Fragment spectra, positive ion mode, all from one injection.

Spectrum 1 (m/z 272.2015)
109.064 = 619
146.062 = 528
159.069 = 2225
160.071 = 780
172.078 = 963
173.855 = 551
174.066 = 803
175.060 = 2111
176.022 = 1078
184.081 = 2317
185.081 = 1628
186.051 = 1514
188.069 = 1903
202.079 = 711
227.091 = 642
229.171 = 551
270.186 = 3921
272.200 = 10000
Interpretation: C18H26NO+; most likely C18H25NO as [M+H]+. No structure assigned. Elutes at 283 s.

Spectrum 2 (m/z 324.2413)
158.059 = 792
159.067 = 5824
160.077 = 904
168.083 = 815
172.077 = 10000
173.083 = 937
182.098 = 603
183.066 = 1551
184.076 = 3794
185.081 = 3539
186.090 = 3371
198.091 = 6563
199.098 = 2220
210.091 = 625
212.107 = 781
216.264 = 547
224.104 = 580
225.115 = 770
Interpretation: Probably not a sample metabolite as such: calcium adduct ion, CaC17H36N2O+. (p = 0.70). Elutes at 314 s.

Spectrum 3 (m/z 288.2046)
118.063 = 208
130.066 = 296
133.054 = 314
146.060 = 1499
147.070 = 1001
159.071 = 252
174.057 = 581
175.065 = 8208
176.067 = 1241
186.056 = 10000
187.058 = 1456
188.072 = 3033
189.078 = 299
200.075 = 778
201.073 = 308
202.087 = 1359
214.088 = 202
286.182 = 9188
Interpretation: Probably not a sample metabolite as such: calcium adduct ion, CaC17H30N+. (p = 0.56). Elutes at 291 s.

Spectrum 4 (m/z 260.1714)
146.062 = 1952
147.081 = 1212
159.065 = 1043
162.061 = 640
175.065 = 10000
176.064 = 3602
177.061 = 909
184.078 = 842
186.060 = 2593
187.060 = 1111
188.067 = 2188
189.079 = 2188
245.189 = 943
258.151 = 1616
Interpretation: Probably not a sample metabolite as such: calcium adduct ion, CaC15H26N+. A better scan would help confirm this. (p = 0.67). Elutes at 288 s.

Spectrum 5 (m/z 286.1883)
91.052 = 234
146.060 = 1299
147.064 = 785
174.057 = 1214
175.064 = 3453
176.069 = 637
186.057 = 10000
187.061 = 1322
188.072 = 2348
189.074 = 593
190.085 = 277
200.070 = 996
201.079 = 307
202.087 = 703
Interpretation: Probably not a sample metabolite as such: calcium adduct ion, CaC17H28N+. (p = 0.81). Elutes at 297 s.

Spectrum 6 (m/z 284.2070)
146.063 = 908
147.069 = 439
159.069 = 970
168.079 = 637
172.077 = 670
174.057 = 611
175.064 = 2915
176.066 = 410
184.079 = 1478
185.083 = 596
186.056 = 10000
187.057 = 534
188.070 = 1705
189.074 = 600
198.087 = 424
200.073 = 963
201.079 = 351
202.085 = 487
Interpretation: Probably not a sample metabolite as such: calcium adduct ion, CaC15H32O2+. A better scan would help confirm this. (p = 0.72). Elutes at 287 s.

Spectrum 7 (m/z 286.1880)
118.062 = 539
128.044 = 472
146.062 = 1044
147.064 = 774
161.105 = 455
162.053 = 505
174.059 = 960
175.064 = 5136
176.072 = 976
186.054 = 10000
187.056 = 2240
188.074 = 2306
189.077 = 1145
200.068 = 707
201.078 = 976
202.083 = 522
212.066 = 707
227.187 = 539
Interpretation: Probably not a sample metabolite as such: calcium adduct ion, CaC15H29NNa+. (p = 0.79). Elutes at 314 s.

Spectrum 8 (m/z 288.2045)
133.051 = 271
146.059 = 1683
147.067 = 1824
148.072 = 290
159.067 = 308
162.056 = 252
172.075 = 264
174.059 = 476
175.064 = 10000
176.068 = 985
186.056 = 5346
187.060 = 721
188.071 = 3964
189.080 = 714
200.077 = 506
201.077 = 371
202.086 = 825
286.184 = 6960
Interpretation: Probably not a sample metabolite as such: calcium adduct ion, CaC17H30N+. (p = 0.56). Elutes at 285 s.

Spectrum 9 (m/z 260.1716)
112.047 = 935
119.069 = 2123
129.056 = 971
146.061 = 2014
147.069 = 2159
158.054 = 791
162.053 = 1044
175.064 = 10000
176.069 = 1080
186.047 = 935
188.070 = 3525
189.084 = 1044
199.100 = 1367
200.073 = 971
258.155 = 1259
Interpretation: Probably not a sample metabolite as such: calcium adduct ion, CaC15H26N+. A better scan would help confirm this. (p = 0.70). Elutes at 296 s.

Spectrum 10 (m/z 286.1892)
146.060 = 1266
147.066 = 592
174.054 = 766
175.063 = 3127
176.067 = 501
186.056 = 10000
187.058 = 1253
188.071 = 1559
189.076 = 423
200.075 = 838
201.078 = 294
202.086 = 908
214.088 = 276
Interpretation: Probably not a sample metabolite as such: calcium adduct ion, CaC17H28N+. (p = 0.81). Elutes at 293 s.

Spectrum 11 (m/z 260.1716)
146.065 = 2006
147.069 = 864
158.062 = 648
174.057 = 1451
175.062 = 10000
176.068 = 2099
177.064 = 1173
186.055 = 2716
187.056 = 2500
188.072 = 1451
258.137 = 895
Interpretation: Probably not a sample metabolite as such: calcium adduct ion, CaC15H26N+. A better scan would help confirm this. (p = 0.70). Elutes at 283 s.

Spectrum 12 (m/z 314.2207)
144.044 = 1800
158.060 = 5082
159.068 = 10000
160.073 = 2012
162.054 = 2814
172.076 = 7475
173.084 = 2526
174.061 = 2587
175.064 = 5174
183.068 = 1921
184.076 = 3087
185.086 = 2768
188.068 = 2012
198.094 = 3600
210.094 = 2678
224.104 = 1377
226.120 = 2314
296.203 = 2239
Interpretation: Probably not a sample metabolite as such: calcium adduct ion, CaC17H33NNa+. (p = 0.66). Elutes at 281 s.

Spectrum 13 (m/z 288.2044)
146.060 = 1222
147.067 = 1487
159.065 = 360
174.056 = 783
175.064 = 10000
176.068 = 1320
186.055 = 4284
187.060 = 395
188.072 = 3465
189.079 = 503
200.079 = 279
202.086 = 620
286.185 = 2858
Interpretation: Probably not a sample metabolite as such: calcium adduct ion, CaC17H30N+. (p = 0.56). Elutes at 287 s.

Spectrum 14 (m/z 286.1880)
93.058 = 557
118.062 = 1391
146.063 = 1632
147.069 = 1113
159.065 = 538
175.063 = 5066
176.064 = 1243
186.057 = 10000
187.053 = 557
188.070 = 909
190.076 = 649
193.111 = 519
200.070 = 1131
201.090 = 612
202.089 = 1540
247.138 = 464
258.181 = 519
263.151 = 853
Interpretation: Probably not a sample metabolite as such: calcium adduct ion, CaC15H29NNa+. (p = 0.79). Elutes at 316 s.

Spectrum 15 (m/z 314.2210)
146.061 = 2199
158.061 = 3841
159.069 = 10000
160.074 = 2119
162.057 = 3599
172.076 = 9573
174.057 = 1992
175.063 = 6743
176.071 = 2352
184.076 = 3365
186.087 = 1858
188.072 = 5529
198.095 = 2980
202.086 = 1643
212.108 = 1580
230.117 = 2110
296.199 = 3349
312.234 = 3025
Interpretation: Probably not a sample metabolite as such: calcium adduct ion, CaC17H33NNa+. (p = 0.66). Elutes at 289 s.

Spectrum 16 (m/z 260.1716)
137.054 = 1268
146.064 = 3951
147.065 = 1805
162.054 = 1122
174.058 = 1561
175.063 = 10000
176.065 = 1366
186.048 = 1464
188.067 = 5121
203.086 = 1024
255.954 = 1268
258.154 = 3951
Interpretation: Probably not a sample metabolite as such: calcium adduct ion, CaC15H26N+. A better scan would help confirm this. (p = 0.67). Elutes at 300 s.

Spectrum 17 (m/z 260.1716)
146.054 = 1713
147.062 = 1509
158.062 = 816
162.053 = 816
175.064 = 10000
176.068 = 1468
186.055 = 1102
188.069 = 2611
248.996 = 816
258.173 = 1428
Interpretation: Probably not a sample metabolite as such: calcium adduct ion, CaC15H26N+. A better scan would help confirm this. (p = 0.70). Elutes at 310 s.

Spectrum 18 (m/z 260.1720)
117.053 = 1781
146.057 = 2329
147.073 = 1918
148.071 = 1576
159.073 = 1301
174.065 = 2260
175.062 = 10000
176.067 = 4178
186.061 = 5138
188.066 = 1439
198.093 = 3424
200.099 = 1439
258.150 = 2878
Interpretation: Probably not a sample metabolite as such: calcium adduct ion, CaC15H26N+. A better scan would help confirm this. (p = 0.68). Elutes at 313 s.

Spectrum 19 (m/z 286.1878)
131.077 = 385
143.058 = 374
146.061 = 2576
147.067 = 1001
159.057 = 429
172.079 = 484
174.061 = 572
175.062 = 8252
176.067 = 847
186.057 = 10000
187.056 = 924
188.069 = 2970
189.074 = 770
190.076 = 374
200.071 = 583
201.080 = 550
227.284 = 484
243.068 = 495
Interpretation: Probably not a sample metabolite as such: calcium adduct ion, CaC15H29NNa+. (p = 0.79). Elutes at 306 s.

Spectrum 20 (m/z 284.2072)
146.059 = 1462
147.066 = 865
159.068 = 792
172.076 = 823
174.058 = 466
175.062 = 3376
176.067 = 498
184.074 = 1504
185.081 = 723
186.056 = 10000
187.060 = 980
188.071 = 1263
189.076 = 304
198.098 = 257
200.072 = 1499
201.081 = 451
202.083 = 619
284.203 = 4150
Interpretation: Probably not a sample metabolite as such: calcium adduct ion, CaC15H32O2+. A better scan would help confirm this. (p = 0.73). Elutes at 283 s.

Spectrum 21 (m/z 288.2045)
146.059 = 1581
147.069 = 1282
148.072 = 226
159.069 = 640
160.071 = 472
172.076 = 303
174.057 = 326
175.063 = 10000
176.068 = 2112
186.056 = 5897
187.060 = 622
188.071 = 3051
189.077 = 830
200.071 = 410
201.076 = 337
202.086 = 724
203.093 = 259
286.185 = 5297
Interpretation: Probably not a sample metabolite as such: calcium adduct ion, CaC17H30N+. (p = 0.56). Elutes at 283 s.

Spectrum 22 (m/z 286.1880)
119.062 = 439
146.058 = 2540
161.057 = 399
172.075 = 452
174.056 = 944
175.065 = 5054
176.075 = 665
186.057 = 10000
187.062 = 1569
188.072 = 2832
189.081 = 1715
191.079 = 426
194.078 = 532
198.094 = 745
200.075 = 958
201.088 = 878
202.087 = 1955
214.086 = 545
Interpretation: Probably not a sample metabolite as such: calcium adduct ion, CaC17H28N+. A better scan would help confirm this. (p = 0.52). Elutes at 308 s.

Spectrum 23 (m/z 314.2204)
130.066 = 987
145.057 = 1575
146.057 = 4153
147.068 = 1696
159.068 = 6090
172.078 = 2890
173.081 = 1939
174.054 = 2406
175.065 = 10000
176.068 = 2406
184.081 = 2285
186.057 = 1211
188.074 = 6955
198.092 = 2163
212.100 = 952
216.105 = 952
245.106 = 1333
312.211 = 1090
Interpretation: Probably not a sample metabolite as such: magnesium adduct ion, MgC16H31N2ONa+. (p = 0.61). Elutes at 304 s.

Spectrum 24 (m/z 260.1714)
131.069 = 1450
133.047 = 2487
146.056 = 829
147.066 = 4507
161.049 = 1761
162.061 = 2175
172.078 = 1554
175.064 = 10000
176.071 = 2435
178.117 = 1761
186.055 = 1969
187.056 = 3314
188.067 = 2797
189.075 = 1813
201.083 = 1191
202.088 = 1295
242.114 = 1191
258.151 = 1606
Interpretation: Probably not a sample metabolite as such: calcium adduct ion, CaC15H26N+. A better scan would help confirm this. (p = 0.68). Elutes at 285 s.

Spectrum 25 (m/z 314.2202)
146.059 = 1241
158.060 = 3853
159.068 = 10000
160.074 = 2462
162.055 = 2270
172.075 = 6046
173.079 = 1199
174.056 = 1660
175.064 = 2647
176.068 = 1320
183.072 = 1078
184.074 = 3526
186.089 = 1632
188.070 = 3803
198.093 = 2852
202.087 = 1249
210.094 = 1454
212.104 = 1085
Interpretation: Probably not a sample metabolite as such: calcium adduct ion, CaC17H33NNa+. (p = 0.66). Elutes at 287 s.

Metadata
Sample origin: Pseudomonas aeruginosa
Mass spectrometer: microTOF LC
Preparation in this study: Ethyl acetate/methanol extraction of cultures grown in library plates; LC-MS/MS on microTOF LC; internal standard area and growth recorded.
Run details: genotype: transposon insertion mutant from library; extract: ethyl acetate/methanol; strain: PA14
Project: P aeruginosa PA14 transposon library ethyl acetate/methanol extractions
Tags: proteomics
Repository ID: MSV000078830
